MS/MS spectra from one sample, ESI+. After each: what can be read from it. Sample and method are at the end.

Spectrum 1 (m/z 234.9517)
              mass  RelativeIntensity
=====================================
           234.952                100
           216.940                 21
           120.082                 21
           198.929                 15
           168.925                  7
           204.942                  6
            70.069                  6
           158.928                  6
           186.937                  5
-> Reads as inorganic or metal-containing ion. Eluted at 137 s.

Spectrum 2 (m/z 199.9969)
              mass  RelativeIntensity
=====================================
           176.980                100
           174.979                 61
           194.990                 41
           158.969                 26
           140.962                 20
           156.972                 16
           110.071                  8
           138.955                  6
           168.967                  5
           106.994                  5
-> Reads as inorganic or metal-containing ion. Eluted at 141 s.

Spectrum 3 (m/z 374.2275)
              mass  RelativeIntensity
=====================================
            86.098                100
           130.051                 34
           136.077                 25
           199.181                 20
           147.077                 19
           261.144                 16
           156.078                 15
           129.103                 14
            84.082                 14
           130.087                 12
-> Likely formula C17H31N3O6 ([M+H]+, ion C17H32N3O6+). A better scan would help confirm this. Eluted at 176 s.
Peak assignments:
84.082: C5H10N+
129.103: C6H13N2O+
130.051: C5H8NO3+
130.087: C6H12NO2+
136.077: C8H10NO+
147.077: C5H11N2O3+
199.181: C11H23N2O+
261.144: C11H21N2O5+
Candidates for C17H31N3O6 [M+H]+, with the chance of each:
Leu-Leu-Glu, CC(C)CC(N)C(=O)NC(CC(C)C)C(=O)NC(CCC(=O)O)C(=O)O (0.07)
Ile-Ile-Glu, CCC(C)C(N)C(=O)NC(C(=O)NC(CCC(=O)O)C(=O)O)C(C)CC (0.04)
other (0.89)

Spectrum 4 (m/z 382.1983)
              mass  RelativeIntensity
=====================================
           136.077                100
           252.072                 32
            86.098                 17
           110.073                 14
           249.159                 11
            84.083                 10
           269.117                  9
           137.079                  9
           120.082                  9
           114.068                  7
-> Likely formula C18H27N3O6 ([M+H]+, ion C18H28N3O6+). Eluted at 165 s.
Peak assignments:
120.082: C8H10N+
136.077: C8H10NO+
Candidates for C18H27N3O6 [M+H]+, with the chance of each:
Tyr-Ser-Leu, CC(C)CC(NC(=O)C(CO)NC(=O)C(N)Cc1ccc(O)cc1)C(=O)O (0.13)
Tyr-Leu-Ser, CC(C)CC(NC(=O)C(N)Cc1ccc(O)cc1)C(=O)NC(CO)C(=O)O (0.12)
Leu-Tyr-Ser, CC(C)CC(N)C(=O)NC(Cc1ccc(O)cc1)C(=O)NC(CO)C(=O)O (0.09)
Ile-Tyr-Ser, CCC(C)C(N)C(=O)NC(Cc1ccc(O)cc1)C(=O)NC(CO)C(=O)O (0.05)
Tyr-Ser-Ile, CCC(C)C(NC(=O)C(CO)NC(=O)C(N)Cc1ccc(O)cc1)C(=O)O (0.04)
other (0.57)

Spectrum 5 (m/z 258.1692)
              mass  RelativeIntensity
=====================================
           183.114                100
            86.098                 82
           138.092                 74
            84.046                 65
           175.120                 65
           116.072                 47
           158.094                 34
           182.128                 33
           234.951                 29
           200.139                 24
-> Tentative composition C13H24NO4+. The call may need more than this one scan. Some main peaks are unassigned, so the spectrum may be mixed. Eluted at 166 s.

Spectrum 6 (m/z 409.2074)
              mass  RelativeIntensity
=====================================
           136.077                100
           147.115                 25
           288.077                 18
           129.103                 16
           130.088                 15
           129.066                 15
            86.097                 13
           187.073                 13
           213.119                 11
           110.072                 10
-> Likely formula C19H28N4O6 ([M+H]+, ion C19H29N4O6+). A better scan would help confirm this. Eluted at 169 s.
Peak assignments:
86.097: C5H12N+
110.072: C5H8N3+
129.066: C5H9N2O2+
129.103: C6H13N2O+
130.088: C6H12NO2+
136.077: C8H10NO+
187.073: C7H11N2O4+
213.119: C5H17N4O5+

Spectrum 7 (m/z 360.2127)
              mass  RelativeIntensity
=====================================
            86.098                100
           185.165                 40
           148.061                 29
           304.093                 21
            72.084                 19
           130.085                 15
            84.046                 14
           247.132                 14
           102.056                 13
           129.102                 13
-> Composition C16H30N3O6+; not identified further. A better scan would help confirm this. Eluted at 163 s.

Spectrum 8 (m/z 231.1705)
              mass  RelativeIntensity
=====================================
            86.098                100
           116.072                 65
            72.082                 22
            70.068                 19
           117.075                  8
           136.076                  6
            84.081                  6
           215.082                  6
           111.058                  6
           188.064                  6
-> Composition C11H23N2O3+; not identified further. A better scan would help confirm this. Some main peaks are unassigned, so the spectrum may be mixed. Eluted at 166 s.

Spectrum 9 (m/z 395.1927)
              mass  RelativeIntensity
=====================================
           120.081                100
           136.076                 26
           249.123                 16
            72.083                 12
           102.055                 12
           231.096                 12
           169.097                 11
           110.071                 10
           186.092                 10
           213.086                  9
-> Fragments with one fitting formula: 136.076 C8H10NO+, 120.081 C8H10N+, 102.055 C4H8NO2+. Eluted at 175 s.

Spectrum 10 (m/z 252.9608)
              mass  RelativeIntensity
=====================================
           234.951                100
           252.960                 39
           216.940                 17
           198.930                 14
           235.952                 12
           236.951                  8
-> Reads as inorganic or metal-containing ion. Eluted at 120 s.

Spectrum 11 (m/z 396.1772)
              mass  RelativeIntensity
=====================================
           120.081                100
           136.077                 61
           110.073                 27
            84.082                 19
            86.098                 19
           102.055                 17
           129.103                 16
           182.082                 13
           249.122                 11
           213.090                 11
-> Tentative composition C18H26N3O7+. Eluted at 176 s.
Peak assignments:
84.082: C5H10N+
102.055: C4H8NO2+
120.081: C8H10N+
129.103: C6H13N2O+
136.077: C8H10NO+
182.082: C9H12NO3+
213.090: C12H11N3O+•

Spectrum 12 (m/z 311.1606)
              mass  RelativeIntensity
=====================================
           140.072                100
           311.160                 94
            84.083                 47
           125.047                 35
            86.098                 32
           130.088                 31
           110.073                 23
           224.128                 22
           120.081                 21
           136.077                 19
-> Tentative composition C15H23N2O5+. A better scan would help confirm this. Eluted at 172 s.
Peak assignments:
120.081: C8H10N+
125.047: C6H7NO2+•
130.088: C6H12NO2+
136.077: C8H10NO+
140.072: C7H10NO2+
224.128: C12H18NO3+
311.160: C15H23N2O5+ (precursor)

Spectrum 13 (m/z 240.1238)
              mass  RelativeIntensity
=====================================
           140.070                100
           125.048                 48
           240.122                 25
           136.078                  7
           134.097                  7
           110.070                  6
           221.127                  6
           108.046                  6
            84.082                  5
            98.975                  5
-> Tentative composition C12H18NO4+. The call may need more than this one scan. Eluted at 174 s.
Peak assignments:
108.046: C6H6NO+
125.048: C6H7NO2+•
134.097: C9H12N+
140.070: C7H10NO2+
240.122: C12H18NO4+ (precursor)

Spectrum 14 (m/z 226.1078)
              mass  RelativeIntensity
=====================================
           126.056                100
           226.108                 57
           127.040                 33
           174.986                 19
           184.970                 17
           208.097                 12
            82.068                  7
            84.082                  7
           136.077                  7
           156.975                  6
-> Composition C11H16NO4+; not identified further. A better scan would help confirm this. Eluted at 163 s.
Peak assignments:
84.082: C5H10N+
126.056: C6H8NO2+
127.040: C6H7O3+
136.077: C8H10NO+
208.097: C11H14NO3+
226.108: C11H16NO4+ (precursor)

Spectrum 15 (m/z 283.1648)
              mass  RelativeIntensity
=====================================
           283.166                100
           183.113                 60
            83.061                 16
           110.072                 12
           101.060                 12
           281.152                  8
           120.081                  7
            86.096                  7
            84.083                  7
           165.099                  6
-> Tentative composition C14H23N2O4+. A better scan would help confirm this. Eluted at 173 s.
Peak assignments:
83.061: C4H7N2+
86.096: C5H12N+
101.060: C5H9O2+
120.081: C8H10N+
183.113: C9H15N2O2+
283.166: C14H23N2O4+ (precursor)

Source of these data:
Species: Mus musculus
Mass spectrometer: maXis
Preparation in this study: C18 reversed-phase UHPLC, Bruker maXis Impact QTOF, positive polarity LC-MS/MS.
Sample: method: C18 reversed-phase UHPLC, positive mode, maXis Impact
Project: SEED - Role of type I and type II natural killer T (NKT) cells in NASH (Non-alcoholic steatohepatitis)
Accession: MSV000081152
